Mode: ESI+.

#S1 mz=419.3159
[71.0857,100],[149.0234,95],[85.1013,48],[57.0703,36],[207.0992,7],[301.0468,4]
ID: Formula candidates: C26H43O4+ (79% of fragment height). Assuming C26H43O4+: fragments: 149.0234 C8H5O3+, 85.1013 C6H13+, 71.0857 C5H11+, 57.0703 C4H9+. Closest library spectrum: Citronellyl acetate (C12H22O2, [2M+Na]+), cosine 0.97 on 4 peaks; too weak to name it.

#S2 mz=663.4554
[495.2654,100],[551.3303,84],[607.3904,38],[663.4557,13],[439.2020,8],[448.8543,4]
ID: [M+H]+ of C42H63O4P, probably Tris(2,4-di-tert-butylphenyl)phosphate, CC(C)(C)c1ccc(OP(=O)(Oc2ccc(C(C)(C)C)cc2C(C)(C)C)Oc2ccc(C(C)(C)C)cc2C(C)(C)C)c(C(C)(C)C)c1. Confidence 0.79.
Possible structures for C42H63O4P [M+H]+ (probability): Tris(2,4-di-tert-butylphenyl)phosphate, CC(C)(C)c1ccc(OP(=O)(Oc2ccc(C(C)(C)C)cc2C(C)(C)C)Oc2ccc(C(C)(C)C)cc2C(C)(C)C)c(C(C)(C)C)c1, p=0.79; tris(3,5-ditert-butylphenyl) phosphate, CC(C)(C)c1cc(OP(=O)(Oc2cc(C(C)(C)C)cc(C(C)(C)C)c2)Oc2cc(C(C)(C)C)cc(C(C)(C)C)c2)cc(C(C)(C)C)c1, p=0.04; other, p=0.17
Annotated peaks: m/z 439.2020 C26H32O4P+; m/z 495.2654 C30H40O4P+ (C12H24 lost); m/z 551.3303 C34H48O4P+ (C8H16 lost); m/z 607.3904 C38H56O4P+ (C4H8 lost); m/z 663.4557 precursor

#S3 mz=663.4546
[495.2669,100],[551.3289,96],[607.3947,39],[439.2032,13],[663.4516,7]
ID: [M+H]+ of C42H63O4P, probably Tris(2,4-di-tert-butylphenyl)phosphate, CC(C)(C)c1ccc(OP(=O)(Oc2ccc(C(C)(C)C)cc2C(C)(C)C)Oc2ccc(C(C)(C)C)cc2C(C)(C)C)c(C(C)(C)C)c1. Likely class: Organic phosphoric acids and derivatives. Confidence 0.80.
Possible structures for C42H63O4P [M+H]+ (probability): Tris(2,4-di-tert-butylphenyl)phosphate, CC(C)(C)c1ccc(OP(=O)(Oc2ccc(C(C)(C)C)cc2C(C)(C)C)Oc2ccc(C(C)(C)C)cc2C(C)(C)C)c(C(C)(C)C)c1, p=0.80; tris(3,5-ditert-butylphenyl) phosphate, CC(C)(C)c1cc(OP(=O)(Oc2cc(C(C)(C)C)cc(C(C)(C)C)c2)Oc2cc(C(C)(C)C)cc(C(C)(C)C)c2)cc(C(C)(C)C)c1, p=0.04; other, p=0.16
Annotated peaks: m/z 439.2032 C26H32O4P+; m/z 495.2669 C30H40O4P+ (C12H24 lost); m/z 551.3289 C34H48O4P+ (C8H16 lost); m/z 663.4516 precursor

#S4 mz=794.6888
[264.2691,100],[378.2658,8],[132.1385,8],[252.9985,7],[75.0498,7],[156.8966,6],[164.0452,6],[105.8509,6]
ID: Tentative composition C48H92NO7+. Confidence 0.80.
Annotated peaks: m/z 132.1385 C7H18NO+; m/z 264.2691 C18H34N+; m/z 378.2658 C22H36NO4+

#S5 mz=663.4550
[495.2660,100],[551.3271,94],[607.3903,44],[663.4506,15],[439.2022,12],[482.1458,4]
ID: [M+H]+ of C42H63O4P, probably Tris(2,4-di-tert-butylphenyl)phosphate, CC(C)(C)c1ccc(OP(=O)(Oc2ccc(C(C)(C)C)cc2C(C)(C)C)Oc2ccc(C(C)(C)C)cc2C(C)(C)C)c(C(C)(C)C)c1. Likely class: Organic phosphoric acids and derivatives. Confidence 0.79.
Possible structures for C42H63O4P [M+H]+ (probability): Tris(2,4-di-tert-butylphenyl)phosphate, CC(C)(C)c1ccc(OP(=O)(Oc2ccc(C(C)(C)C)cc2C(C)(C)C)Oc2ccc(C(C)(C)C)cc2C(C)(C)C)c(C(C)(C)C)c1, p=0.79; tris(3,5-ditert-butylphenyl) phosphate, CC(C)(C)c1cc(OP(=O)(Oc2cc(C(C)(C)C)cc(C(C)(C)C)c2)Oc2cc(C(C)(C)C)cc(C(C)(C)C)c2)cc(C(C)(C)C)c1, p=0.04; other, p=0.17
Annotated peaks: m/z 439.2022 C26H32O4P+; m/z 495.2660 C30H40O4P+ (C12H24 lost); m/z 551.3271 C34H48O4P+ (C8H16 lost); m/z 607.3903 C38H56O4P+ (C4H8 lost); m/z 663.4506 precursor

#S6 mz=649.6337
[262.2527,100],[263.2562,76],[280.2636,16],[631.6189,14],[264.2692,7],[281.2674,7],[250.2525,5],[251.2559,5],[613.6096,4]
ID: Probably Cer 42:2;O2, C42H81NO3, as [M+H]+. What was isolated is the M+1 isotope of that ion. Confidence 0.89.

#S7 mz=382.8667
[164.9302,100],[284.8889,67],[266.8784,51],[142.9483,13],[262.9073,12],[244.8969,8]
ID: Likely inorganic or metal-containing ion. Confidence 0.80.

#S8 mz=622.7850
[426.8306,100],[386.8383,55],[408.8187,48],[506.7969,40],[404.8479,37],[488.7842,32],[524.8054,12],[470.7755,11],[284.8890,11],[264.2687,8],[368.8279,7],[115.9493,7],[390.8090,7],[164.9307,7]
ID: Likely inorganic or metal-containing ion. Confidence 0.80.

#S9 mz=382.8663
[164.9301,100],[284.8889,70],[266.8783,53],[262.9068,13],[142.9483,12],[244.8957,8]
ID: Likely inorganic or metal-containing ion. Confidence 0.80.

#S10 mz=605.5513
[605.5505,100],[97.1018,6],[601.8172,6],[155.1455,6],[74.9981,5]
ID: Tentative composition C39H73O4+.

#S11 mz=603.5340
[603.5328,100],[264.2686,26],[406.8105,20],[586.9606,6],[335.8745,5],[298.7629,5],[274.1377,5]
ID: Likely inorganic or metal-containing ion. Confidence 0.65.

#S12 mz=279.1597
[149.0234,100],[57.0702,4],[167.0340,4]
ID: Tentatively MEHP, CCCCC(CC)COC(=O)c1ccccc1C(=O)O (C16H22O4, [M+H]+). Likely class: Benzene and substituted derivatives. Confidence 0.66.
Possible structures for C16H22O4 [M+H]+ (probability): MEHP, CCCCC(CC)COC(=O)c1ccccc1C(=O)O, p=0.66; Octyl hydrogen phthalate, CCCCCCCCOC(=O)c1ccccc1C(=O)O, p=0.04; other, p=0.30
Annotated peaks: m/z 57.0702 C4H9+; m/z 149.0234 C8H5O3+ (C8H18O lost); m/z 167.0340 C8H7O4+ (C8H16 lost)

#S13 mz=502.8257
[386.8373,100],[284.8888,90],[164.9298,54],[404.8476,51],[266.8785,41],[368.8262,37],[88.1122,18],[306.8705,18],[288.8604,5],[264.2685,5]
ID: Likely inorganic or metal-containing ion. Confidence 0.80.

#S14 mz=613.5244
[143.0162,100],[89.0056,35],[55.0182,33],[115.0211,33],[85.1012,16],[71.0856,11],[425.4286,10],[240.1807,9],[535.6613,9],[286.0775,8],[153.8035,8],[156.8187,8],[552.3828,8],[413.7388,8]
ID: Fragments with one fitting formula: 85.1012 C6H13+, 71.0856 C5H11+, 55.0182 C3H3O+. No confident formula. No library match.

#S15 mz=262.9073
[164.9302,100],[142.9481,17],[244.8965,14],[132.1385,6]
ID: Likely inorganic or metal-containing ion. Confidence 0.80.

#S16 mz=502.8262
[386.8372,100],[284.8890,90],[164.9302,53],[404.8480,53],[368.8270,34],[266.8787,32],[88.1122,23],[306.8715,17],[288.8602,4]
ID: Likely inorganic or metal-containing ion. Confidence 0.80.

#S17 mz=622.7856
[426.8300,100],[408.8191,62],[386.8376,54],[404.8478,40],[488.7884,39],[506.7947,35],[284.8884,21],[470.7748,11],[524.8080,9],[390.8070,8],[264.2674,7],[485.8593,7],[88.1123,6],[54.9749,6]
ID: Likely inorganic or metal-containing ion. Confidence 0.80.

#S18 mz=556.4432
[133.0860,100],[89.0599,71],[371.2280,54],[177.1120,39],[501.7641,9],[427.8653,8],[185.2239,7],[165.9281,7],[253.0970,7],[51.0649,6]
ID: [M+NH4]+ of C28H58O9; probably Octaethylene glycol monododecyl ether, CCCCCCCCCCCCOCCOCCOCCOCCOCCOCCOCCOCCO or a near isomer. Confidence 0.74.
Possible structures for C28H58O9 [M+NH4]+ (probability): Octaethylene glycol monododecyl ether, CCCCCCCCCCCCOCCOCCOCCOCCOCCOCCOCCOCCO, p=0.74; other, p=0.26
Annotated peaks: m/z 89.0599 C4H9O2+; m/z 133.0860 C6H13O3+; m/z 177.1120 C8H17O4+; m/z 371.2280 C16H35O9+ (C12H27N lost)

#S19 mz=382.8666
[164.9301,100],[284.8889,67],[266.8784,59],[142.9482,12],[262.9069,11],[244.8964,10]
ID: Likely inorganic or metal-containing ion. Confidence 0.80.

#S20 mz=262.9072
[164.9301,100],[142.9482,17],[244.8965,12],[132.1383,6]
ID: Likely inorganic or metal-containing ion. Confidence 0.80.

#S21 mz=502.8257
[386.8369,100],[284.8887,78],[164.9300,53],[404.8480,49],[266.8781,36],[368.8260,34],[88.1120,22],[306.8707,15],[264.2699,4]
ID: Likely inorganic or metal-containing ion. Confidence 0.80.

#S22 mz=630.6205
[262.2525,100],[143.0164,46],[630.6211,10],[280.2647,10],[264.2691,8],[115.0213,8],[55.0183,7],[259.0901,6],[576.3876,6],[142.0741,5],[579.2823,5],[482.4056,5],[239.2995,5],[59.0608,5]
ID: C42H80NO2+; most likely C42H81NO3 as [M+H-H2O]+. No structure assigned. A better scan would help confirm this. Confidence 0.84.
Annotated peaks: m/z 55.0183 C3H3O+; m/z 262.2525 C18H32N+; m/z 264.2691 C18H34N+; m/z 280.2647 C18H34NO+; m/z 630.6211 precursor

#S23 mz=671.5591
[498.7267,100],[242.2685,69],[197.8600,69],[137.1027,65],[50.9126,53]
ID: Likely inorganic or metal-containing ion. Confidence 0.65.

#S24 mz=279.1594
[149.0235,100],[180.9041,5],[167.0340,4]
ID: Tentatively MEHP, CCCCC(CC)COC(=O)c1ccccc1C(=O)O (C16H22O4, [M+H]+). Likely class: Benzene and substituted derivatives. Confidence 0.65.
Possible structures for C16H22O4 [M+H]+ (probability): MEHP, CCCCC(CC)COC(=O)c1ccccc1C(=O)O, p=0.65; Octyl hydrogen phthalate, CCCCCCCCOC(=O)c1ccccc1C(=O)O, p=0.04; other, p=0.31
Annotated peaks: m/z 149.0235 C8H5O3+ (C8H18O lost); m/z 167.0340 C8H7O4+ (C8H16 lost)

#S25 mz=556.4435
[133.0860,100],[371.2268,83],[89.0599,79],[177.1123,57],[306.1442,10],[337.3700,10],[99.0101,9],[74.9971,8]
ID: [M+NH4]+ of C28H58O9; probably Octaethylene glycol monododecyl ether, CCCCCCCCCCCCOCCOCCOCCOCCOCCOCCOCCOCCO or a near isomer. Likely class: Organooxygen compounds. Confidence 0.75.
Possible structures for C28H58O9 [M+NH4]+ (probability): Octaethylene glycol monododecyl ether, CCCCCCCCCCCCOCCOCCOCCOCCOCCOCCOCCOCCO, p=0.75; other, p=0.25
Annotated peaks: m/z 89.0599 C4H9O2+; m/z 133.0860 C6H13O3+; m/z 177.1123 C8H17O4+; m/z 371.2268 C16H35O9+ (C12H27N lost)

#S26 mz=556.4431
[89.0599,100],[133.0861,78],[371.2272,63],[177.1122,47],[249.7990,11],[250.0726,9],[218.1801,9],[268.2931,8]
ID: [M+NH4]+ of C28H58O9; probably Octaethylene glycol monododecyl ether, CCCCCCCCCCCCOCCOCCOCCOCCOCCOCCOCCOCCO or a near isomer. Likely class: Organooxygen compounds. Confidence 0.75.
Possible structures for C28H58O9 [M+NH4]+ (probability): Octaethylene glycol monododecyl ether, CCCCCCCCCCCCOCCOCCOCCOCCOCCOCCOCCOCCO, p=0.75; other, p=0.25
Annotated peaks: m/z 89.0599 C4H9O2+; m/z 133.0861 C6H13O3+; m/z 177.1122 C8H17O4+; m/z 371.2272 C16H35O9+ (C12H27N lost)

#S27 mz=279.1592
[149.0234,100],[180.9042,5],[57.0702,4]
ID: Tentatively MEHP, CCCCC(CC)COC(=O)c1ccccc1C(=O)O (C16H22O4, [M+H]+). Likely class: Benzene and substituted derivatives. Confidence 0.66.
Possible structures for C16H22O4 [M+H]+ (probability): MEHP, CCCCC(CC)COC(=O)c1ccccc1C(=O)O, p=0.66; Octyl hydrogen phthalate, CCCCCCCCOC(=O)c1ccccc1C(=O)O, p=0.04; other, p=0.30
Annotated peaks: m/z 57.0702 C4H9+; m/z 149.0234 C8H5O3+ (C8H18O lost)

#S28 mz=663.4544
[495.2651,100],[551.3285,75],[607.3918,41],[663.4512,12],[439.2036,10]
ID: [M+H]+ of C42H63O4P, probably Tris(2,4-di-tert-butylphenyl)phosphate, CC(C)(C)c1ccc(OP(=O)(Oc2ccc(C(C)(C)C)cc2C(C)(C)C)Oc2ccc(C(C)(C)C)cc2C(C)(C)C)c(C(C)(C)C)c1. Likely class: Organic phosphoric acids and derivatives. Confidence 0.80.
Possible structures for C42H63O4P [M+H]+ (probability): Tris(2,4-di-tert-butylphenyl)phosphate, CC(C)(C)c1ccc(OP(=O)(Oc2ccc(C(C)(C)C)cc2C(C)(C)C)Oc2ccc(C(C)(C)C)cc2C(C)(C)C)c(C(C)(C)C)c1, p=0.80; tris(3,5-ditert-butylphenyl) phosphate, CC(C)(C)c1cc(OP(=O)(Oc2cc(C(C)(C)C)cc(C(C)(C)C)c2)Oc2cc(C(C)(C)C)cc(C(C)(C)C)c2)cc(C(C)(C)C)c1, p=0.04; other, p=0.16
Annotated peaks: m/z 439.2036 C26H32O4P+; m/z 495.2651 C30H40O4P+ (C12H24 lost); m/z 551.3285 C34H48O4P+ (C8H16 lost); m/z 607.3918 C38H56O4P+ (C4H8 lost); m/z 663.4512 precursor

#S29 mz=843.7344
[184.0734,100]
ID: Probably SM 44:1;O2, C49H99N2O6P, as [M+H]+. Confidence 0.83.
Annotated peaks: m/z 184.0734 C5H15NO4P+

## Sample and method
Sample origin: Homo sapiens
Mass spectrometer: Thermo Q Exactive Orbitrap
Sample: method: positive polarity, reversed-phase C18; strain: LNCaP AI; material: LNCaP AI cells; extract: butanol-methanol (1:1); chromatography: Reversed phase; Acquity CSH C18 (100 x 2.1mm, 1.7um)
Study: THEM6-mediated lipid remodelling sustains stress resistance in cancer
